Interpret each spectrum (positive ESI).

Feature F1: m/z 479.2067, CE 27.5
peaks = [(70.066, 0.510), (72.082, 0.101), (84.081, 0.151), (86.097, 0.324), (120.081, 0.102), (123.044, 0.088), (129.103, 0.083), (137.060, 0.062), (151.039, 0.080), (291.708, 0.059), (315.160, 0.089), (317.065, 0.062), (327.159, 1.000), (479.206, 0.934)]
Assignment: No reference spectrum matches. No formula scored well. By mass alone: 151.039 C8H7O3+, 129.103 C6H13N2O+, 123.044 C7H7O2+, 120.081 C8H10N+.

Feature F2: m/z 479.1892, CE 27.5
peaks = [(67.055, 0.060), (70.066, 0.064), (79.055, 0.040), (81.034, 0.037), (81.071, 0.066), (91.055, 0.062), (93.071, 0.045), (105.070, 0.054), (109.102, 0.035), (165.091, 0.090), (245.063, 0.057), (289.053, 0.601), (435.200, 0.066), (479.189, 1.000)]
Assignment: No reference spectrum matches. No formula scored well. Precursor loses CO2 to 435.200. By mass alone: 109.102 C8H13+, 105.070 C8H9+.

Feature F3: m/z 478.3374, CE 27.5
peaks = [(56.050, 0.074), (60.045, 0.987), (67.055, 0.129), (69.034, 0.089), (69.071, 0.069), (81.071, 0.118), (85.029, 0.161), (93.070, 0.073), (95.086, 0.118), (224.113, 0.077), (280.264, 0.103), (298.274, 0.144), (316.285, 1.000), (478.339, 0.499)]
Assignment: Likely formula C24H47NO8 ([M+H]+, ion C24H48NO8+). (p = 0.84).
Annotated peaks: 56.050: C3H6N+ | 60.045: C2H6NO+ | 67.055: C5H7+ | 69.034: C4H5O+ | 69.071: C5H9+ | 81.071: C6H9+ | 85.029: C4H5O2+ | 93.070: C7H9+ | 95.086: C7H11+ | 224.113: C8H18NO6+ | 280.264: C18H34NO+ | 298.274: C18H36NO2+ | 316.285: C18H38NO3+ | 478.339: C24H48NO8+ precursor

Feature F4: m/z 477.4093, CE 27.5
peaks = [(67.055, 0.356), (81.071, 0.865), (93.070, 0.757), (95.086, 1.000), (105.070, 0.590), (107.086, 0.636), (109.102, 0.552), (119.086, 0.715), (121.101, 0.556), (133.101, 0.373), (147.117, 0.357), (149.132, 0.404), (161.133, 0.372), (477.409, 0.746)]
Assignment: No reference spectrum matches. No formula scored well. By mass alone: 161.133 C12H17+, 149.132 C11H17+, 147.117 C11H15+, 133.101 C10H13+, 121.101 C9H13+, 119.086 C9H11+, 109.102 C8H13+, 107.086 C8H11+, 105.070 C8H9+, 95.086 C7H11+, 93.070 C7H9+.

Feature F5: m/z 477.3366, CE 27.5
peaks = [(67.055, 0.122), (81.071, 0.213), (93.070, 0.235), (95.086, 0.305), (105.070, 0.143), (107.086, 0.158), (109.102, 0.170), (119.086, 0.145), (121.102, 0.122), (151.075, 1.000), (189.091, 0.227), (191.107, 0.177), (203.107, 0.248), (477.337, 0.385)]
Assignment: Tentative composition C32H45O3+. (p = 0.70).
Annotated peaks: 67.055: C5H7+ | 81.071: C6H9+ | 93.070: C7H9+ | 95.086: C7H11+ | 105.070: C8H9+ | 107.086: C8H11+ | 109.102: C8H13+ | 119.086: C9H11+ | 121.102: C9H13+ | 151.075: C9H11O2+ | 189.091: C12H13O2+ | 191.107: C12H15O2+ | 203.107: C13H15O2+ | 477.337: C32H45O3+ precursor

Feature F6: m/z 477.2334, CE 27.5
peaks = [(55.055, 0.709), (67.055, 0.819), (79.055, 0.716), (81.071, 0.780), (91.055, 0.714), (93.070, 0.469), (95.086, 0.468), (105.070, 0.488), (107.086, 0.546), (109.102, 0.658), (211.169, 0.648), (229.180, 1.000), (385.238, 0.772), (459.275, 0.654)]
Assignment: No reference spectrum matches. No formula scored well. By mass alone: 109.102 C8H13+, 107.086 C8H11+, 105.070 C8H9+, 95.086 C7H11+, 93.070 C7H9+, 91.055 C7H7+. Often a marker: 91.055 (benzyl or tropylium); isomers are possible.

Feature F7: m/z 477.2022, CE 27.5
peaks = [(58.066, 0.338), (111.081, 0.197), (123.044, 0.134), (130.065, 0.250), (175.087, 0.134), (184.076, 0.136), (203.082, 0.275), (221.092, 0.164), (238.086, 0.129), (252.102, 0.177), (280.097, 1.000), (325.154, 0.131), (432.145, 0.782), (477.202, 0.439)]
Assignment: Tentative composition C27H29N2O6+. (p = 0.59).
Annotated peaks: 58.066: C3H8N+ | 111.081: C7H11O+ | 123.044: C7H7O2+ | 130.065: C9H8N+ | 175.087: C10H11N2O+ | 184.076: C12H10NO+ | 203.082: C11H11N2O2+ | 221.092: C11H13N2O3+ | 238.086: C15H12NO2+ | 252.102: C16H14NO2+ | 280.097: C17H14NO3+ | 432.145: C25H22NO6+ | 477.202: C27H29N2O6+ precursor

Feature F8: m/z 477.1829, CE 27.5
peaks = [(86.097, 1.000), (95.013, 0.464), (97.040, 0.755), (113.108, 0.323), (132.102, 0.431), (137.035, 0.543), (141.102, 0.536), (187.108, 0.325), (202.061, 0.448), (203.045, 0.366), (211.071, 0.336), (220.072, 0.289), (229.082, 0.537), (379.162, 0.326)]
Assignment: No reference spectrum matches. No formula scored well. By mass alone: 141.102 C7H13N2O+, 132.102 C6H14NO2+, 113.108 C6H13N2+, 97.040 C4H5N2O+, 95.013 C5H3O2+.

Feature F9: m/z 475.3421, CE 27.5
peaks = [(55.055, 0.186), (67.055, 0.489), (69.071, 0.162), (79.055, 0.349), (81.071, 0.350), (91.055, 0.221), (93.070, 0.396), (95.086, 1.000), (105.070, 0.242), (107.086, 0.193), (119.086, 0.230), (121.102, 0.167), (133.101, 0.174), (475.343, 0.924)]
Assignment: Tentative composition C29H47O5+. (p = 0.65).
Annotated peaks: 55.055: C4H7+ | 67.055: C5H7+ | 69.071: C5H9+ | 79.055: C6H7+ | 81.071: C6H9+ | 91.055: C7H7+ | 93.070: C7H9+ | 95.086: C7H11+ | 105.070: C8H9+ | 107.086: C8H11+ | 119.086: C9H11+ | 121.102: C9H13+ | 133.101: C10H13+ | 475.343: C29H47O5+ precursor

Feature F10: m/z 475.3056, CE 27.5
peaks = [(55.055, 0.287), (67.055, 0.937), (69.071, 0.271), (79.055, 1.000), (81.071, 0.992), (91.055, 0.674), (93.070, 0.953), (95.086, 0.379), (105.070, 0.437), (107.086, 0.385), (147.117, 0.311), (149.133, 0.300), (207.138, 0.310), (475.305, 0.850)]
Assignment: Tentative composition C28H43O6+. (p = 0.59).
Annotated peaks: 55.055: C4H7+ | 67.055: C5H7+ | 69.071: C5H9+ | 79.055: C6H7+ | 81.071: C6H9+ | 91.055: C7H7+ | 93.070: C7H9+ | 95.086: C7H11+ | 105.070: C8H9+ | 107.086: C8H11+ | 147.117: C11H15+ | 149.133: C11H17+ | 207.138: C13H19O2+ | 475.305: C28H43O6+ precursor

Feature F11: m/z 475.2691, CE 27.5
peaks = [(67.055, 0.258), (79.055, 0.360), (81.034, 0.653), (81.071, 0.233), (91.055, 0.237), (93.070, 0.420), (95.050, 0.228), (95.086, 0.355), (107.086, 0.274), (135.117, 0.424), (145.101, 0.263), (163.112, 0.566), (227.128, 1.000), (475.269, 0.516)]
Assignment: Tentative composition C27H39O7+. (p = 0.65).
Annotated peaks: 67.055: C5H7+ | 79.055: C6H7+ | 81.034: C5H5O+ | 81.071: C6H9+ | 91.055: C7H7+ | 93.070: C7H9+ | 95.050: C6H7O+ | 95.086: C7H11+ | 107.086: C8H11+ | 135.117: C10H15+ | 145.101: C11H13+ | 163.112: C11H15O+ | 227.128: C12H19O4+ | 475.269: C27H39O7+ precursor

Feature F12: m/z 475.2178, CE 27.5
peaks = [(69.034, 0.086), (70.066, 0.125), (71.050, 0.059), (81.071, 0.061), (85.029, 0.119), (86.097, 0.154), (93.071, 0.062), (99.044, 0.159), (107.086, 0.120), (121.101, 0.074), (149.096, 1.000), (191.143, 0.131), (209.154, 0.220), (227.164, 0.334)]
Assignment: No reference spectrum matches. No formula scored well. By mass alone: 149.096 C10H13O+, 121.101 C9H13+, 107.086 C8H11+, 99.044 C5H7O2+.

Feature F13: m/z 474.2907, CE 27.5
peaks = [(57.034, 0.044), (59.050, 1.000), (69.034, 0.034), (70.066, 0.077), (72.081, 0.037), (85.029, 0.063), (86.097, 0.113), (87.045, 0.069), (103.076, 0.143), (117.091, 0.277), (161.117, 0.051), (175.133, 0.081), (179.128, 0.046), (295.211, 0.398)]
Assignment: Tentative composition C20H44NO11+. This spectrum alone may not be enough to confirm it. (p = 0.64).
Annotated peaks: 57.034: C3H5O+ | 59.050: C3H7O+ | 85.029: C4H5O2+ | 87.045: C4H7O2+ | 103.076: C5H11O2+ | 117.091: C6H13O2+ | 161.117: C8H17O3+ | 175.133: C9H19O3+ | 179.128: C8H19O4+ | 295.211: C14H31O6+

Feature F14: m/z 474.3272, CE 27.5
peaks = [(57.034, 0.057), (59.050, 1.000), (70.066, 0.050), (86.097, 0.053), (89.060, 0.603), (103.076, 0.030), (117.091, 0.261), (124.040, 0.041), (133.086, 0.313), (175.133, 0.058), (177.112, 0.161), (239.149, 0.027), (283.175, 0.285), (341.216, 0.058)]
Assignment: Likely formula C21H44O10 ([M+NH4]+, ion C21H48NO10+). Class: Organooxygen compounds. (p = 0.88).
Candidates for C21H44O10 [M+NH4]+, with the chance of each: CC(CO)OCC(C)OCC(C)OCCOCCOCCOCCOCCOCCO (in silico) 0.16 | CC(O)COC(C)COC(C)COCCOCCOCCOCCOCCOCCO (in silico) 0.04 | other 0.80
Annotated peaks: 57.034: C3H5O+ | 59.050: C3H7O+ | 89.060: C4H9O2+ | 117.091: C6H13O2+ | 133.086: C6H13O3+ | 175.133: C9H19O3+ | 177.112: C8H17O4+ | 283.175: C12H27O7+

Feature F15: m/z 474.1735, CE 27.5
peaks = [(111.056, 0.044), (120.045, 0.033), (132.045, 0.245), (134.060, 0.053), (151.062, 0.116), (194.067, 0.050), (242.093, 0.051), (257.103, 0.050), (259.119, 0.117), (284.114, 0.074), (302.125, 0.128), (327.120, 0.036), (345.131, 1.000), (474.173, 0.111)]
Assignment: Likely Folinic acid, Nc1nc(=O)c2c([nH]1)NCC(CNc1ccc(C(=O)NC(CCC(=O)O)C(=O)O)cc1)N2C=O (C20H23N7O7, [M+H]+). (p = 0.71).
Candidates for C20H23N7O7 [M+H]+, with the chance of each: Folinic acid, Nc1nc(=O)c2c([nH]1)NCC(CNc1ccc(C(=O)NC(CCC(=O)O)C(=O)O)cc1)N2C=O 0.71 | other 0.29
Annotated peaks: 111.056: C5H7N2O+ | 132.045: C8H6NO+ | 134.060: C8H8NO+ | 151.062: C6H7N4O+ | 242.093: C13H12N3O2+ | 259.119: C13H15N4O2+ | 345.131: C15H17N6O4+ | 474.173: C20H24N7O7+ precursor

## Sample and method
Study organism: Tamarindus indica
MS platform: Q Exactive
Data set: Reference metabolome of Tamarindus indica, several tissues, redundant spectra removed
